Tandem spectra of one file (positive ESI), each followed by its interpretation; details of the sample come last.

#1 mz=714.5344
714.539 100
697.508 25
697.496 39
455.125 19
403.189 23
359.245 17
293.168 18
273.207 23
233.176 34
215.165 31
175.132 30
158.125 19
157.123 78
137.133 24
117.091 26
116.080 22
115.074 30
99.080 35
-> Losses from the precursor: NH3 to 697.508. Fragments with one fitting formula: 137.133 C10H17+. Formula: undetermined. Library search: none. Retention 404 s.

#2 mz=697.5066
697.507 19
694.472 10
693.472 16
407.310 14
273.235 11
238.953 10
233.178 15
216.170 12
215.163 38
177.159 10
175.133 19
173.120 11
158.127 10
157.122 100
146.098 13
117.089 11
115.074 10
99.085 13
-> Tentative composition C36H73O12+. This scan alone may not settle the call. Retention 404 s.

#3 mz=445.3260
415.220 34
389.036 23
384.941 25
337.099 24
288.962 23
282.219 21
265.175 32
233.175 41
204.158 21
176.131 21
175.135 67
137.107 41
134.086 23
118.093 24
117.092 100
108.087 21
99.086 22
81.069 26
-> Fragments with one fitting formula: 137.107 C8H13N2+, 117.092 C6H13O2+. Formula: undetermined. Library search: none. Retention 397 s.

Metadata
Species named by the depositors: Homo sapiens
Acquired on: maXis
Preparation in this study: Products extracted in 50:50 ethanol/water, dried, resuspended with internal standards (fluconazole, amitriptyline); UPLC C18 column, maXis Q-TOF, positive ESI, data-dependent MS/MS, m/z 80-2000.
Material: personal beauty product
Method: UPLC-Q-TOF maXis positive mode
Dataset: Personal Beauty products used during T0 and T7-T9
MassIVE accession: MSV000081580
